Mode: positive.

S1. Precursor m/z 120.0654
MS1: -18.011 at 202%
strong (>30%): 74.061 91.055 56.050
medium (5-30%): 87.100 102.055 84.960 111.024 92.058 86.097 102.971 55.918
Likely threonine, CC(O)C(N)C(=O)O (C4H9NO3, [M+H]+). Likely class: Carboxylic acids and derivatives. It comes off at 126 s. Collision energy 30.
Peak assignments: 56.050 C3H6N+ (CH2O2 + H2O lost); 74.061 C3H8NO+ (CH2O2 lost); 102.055 C4H8NO2+ (H2O lost)
Candidates for C4H9NO3 [M+H]+, with the chance of each: 0.78 threonine, CC(O)C(N)C(=O)O; 0.04 Homoserine, NC(CCO)C(=O)O; 0.18 not listed

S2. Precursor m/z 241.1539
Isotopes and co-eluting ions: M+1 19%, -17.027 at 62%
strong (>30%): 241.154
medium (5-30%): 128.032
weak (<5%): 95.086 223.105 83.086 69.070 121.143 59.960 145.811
Ion formula probably C12H21N2O3+. A better scan would help confirm this. It comes off at 128 s. Collision energy 30.

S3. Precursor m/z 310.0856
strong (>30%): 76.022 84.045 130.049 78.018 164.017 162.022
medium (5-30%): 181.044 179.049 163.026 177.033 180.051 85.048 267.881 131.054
Losses from the precursor: C5H7NO3 to 181.044. It comes off at 128 s. Collision energy 30.

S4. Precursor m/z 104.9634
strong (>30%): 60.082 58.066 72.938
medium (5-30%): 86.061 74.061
Reads as iron adduct ion (FeCH5O2+). A better scan would help confirm this. It comes off at 128 s. Collision energy 30.

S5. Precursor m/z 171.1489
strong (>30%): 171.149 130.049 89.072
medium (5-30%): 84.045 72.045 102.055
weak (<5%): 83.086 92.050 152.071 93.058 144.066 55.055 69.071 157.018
Ion C9H19N2O+, likely [M+H]+ of C9H18N2O; structure open. A better scan would help confirm this. It comes off at 129 s. Collision energy 30.
Peak assignments: 72.045 C3H6NO+ (C6H13N lost); 83.086 C6H11+ (C3H8N2O lost); 84.045 C4H6NO+ (C5H13N lost); 89.072 C3H9N2O+ (C6H10 lost); 171.149 C9H19N2O+ (precursor)
Candidates for C9H18N2O [M+H]+, with the chance of each: 0.13 3-Cyclohexyl-1,1-dimethylurea, CN(C)C(=O)NC1CCCCC1; 0.87 not listed

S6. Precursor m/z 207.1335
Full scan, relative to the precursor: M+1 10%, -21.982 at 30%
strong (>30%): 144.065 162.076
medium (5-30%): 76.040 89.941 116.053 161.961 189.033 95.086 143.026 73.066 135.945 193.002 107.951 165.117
Ion C8H19N2O4+, likely [M+NH4]+ of C8H15NO4; structure open. Likely class: Carboxylic acids and derivatives. It comes off at 129 s. Collision energy 30.
Peak assignments: 73.066 C4H9O+; 76.040 C2H6NO2+; 95.086 C7H11+; 144.065 C6H10NO3+ (C2H9NO lost); 162.076 C6H12NO4+ (C2H7N lost)

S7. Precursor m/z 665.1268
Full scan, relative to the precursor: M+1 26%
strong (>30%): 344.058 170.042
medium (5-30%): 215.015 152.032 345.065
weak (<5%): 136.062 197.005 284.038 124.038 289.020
Ion formula probably C22H30N2NaO20+. It comes off at 130 s. Collision energy 30.
Peak assignments: 152.032 C5H7NNaO3+; 215.015 C3H7N2O9+

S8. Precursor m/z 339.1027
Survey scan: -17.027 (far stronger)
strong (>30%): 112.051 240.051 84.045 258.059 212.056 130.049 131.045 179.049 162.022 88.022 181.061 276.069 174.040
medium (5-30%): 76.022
Ion formula probably C11H19N2O10+. Another ion of the same compound would help confirm this. It comes off at 130 s. Collision energy 30.
Peak assignments: 84.045 C4H6NO+; 130.049 C5H8NO3+; 131.045 C4H7N2O3+; 174.040 C6H8NO5+; 181.061 C8H9N2O3+; 212.056 C9H10NO5+; 240.051 C10H10NO6+ (CH9NO4 lost)

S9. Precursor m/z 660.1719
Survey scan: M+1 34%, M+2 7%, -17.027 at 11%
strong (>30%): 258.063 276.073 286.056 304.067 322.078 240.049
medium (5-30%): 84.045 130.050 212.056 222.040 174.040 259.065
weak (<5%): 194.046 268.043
Ion C22H34N3O20+, likely [2M+NH4]+ of C11H15NO10; structure open. Likely class: Carboxylic acids and derivatives. Another ion of the same compound would help confirm this. It comes off at 130 s. Collision energy 30.
Peak assignments: 84.045 C4H6NO+; 130.050 C5H8NO3+; 174.040 C6H8NO5+; 194.046 C9H8NO4+; 212.056 C9H10NO5+; 222.040 C10H8NO5+; 276.073 C10H14NO8+; 286.056 C11H12NO8+; 304.067 C11H14NO9+; 322.078 C11H16NO10+

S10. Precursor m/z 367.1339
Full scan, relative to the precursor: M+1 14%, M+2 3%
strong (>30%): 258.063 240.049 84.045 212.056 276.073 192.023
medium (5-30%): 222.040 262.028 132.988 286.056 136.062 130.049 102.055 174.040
Losses from the precursor: C3H9NO2 to 276.073. By mass alone: 136.062 C5H6N5+, 102.055 C4H8NO2+. Commonly read as 136.062 (protonated adenine), though other structures fit. It comes off at 131 s. Collision energy 30.

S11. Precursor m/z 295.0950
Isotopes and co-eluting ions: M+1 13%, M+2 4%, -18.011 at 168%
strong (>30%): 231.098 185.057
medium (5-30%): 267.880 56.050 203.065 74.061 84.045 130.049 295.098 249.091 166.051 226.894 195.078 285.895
Ion C10H19N2O6S+, likely [M+H]+ of C10H18N2O6S; structure open. It comes off at 132 s. Collision energy 30.
Peak assignments: 56.050 C3H6N+; 74.061 C3H8NO+; 84.045 C4H6NO+; 130.049 C5H8NO3+; 166.051 C8H8NO3+; 185.057 C7H9N2O4+; 231.098 C9H15N2O5+ (CH4OS lost); 249.091 C9H17N2O4S+ (CH2O2 lost); 295.098 C10H19N2O6S+ (precursor)

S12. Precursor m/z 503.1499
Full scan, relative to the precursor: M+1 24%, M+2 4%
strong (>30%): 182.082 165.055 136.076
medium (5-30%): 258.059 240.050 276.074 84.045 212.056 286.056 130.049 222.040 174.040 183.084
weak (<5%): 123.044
Ion formula probably C20H27N2O13+. It comes off at 132 s. Collision energy 30.
Peak assignments: 84.045 C4H6NO+; 123.044 C7H7O2+; 130.049 C5H8NO3+; 136.076 C8H10NO+; 165.055 C9H9O3+; 174.040 C6H8NO5+; 182.082 C9H12NO3+; 212.056 C9H10NO5+; 222.040 C10H8NO5+; 286.056 C11H12NO8+
Candidates for C20H26N2O13 [M+H]+, with the chance of each: 0.13 O=C(O)CCC(NC(=O)C(O)C(O)C(O)C(O)C(=O)O)C(=O)NC(Cc1ccc(O)cc1)C(=O)O (in silico); 0.87 not listed

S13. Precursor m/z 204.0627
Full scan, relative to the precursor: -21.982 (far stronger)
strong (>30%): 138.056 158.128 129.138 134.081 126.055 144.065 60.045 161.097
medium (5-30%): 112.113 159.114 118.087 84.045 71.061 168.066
Ion formula C9H11NNaO3+; adduct and structure open. Another ion of the same compound would help confirm this. It comes off at 132 s. Collision energy 30.

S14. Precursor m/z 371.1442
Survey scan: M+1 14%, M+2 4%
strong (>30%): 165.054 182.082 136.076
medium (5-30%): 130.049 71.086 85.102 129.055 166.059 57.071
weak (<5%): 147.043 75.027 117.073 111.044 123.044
By mass alone: 136.076 C8H10NO+, 129.055 C6H9O3+, 85.102 C6H13+, 71.086 C5H11+. Commonly read as 136.076 (tyrosine immonium), though other structures fit. It comes off at 133 s. Collision energy 30.

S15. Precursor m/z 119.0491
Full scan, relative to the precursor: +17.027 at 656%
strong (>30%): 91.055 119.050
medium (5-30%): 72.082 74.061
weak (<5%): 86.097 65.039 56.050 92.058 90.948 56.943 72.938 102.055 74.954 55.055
Ion formula probably C8H7O+. It comes off at 133 s. Collision energy 30.
Peak assignments: 91.055 C7H7+ (CO lost); 119.050 C8H7O+ (precursor)
Candidates for C8H8O2 [M+H-H2O]+, with the chance of each: 0.30 Phenylacetic acid, O=C(O)Cc1ccccc1; 0.70 not listed

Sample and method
Source: Homo sapiens
MS platform: Agilent 6545 QTOF
Run details: material: breast cancer cells; extract: 80% methanol; strain: MDA-MB-231; genotype: control (empty vector); chromatography: Reversed phase; Agilent InfityLab Poroshell 120 SB-C18 (100 x 2.1mm, 2.7um)
Title: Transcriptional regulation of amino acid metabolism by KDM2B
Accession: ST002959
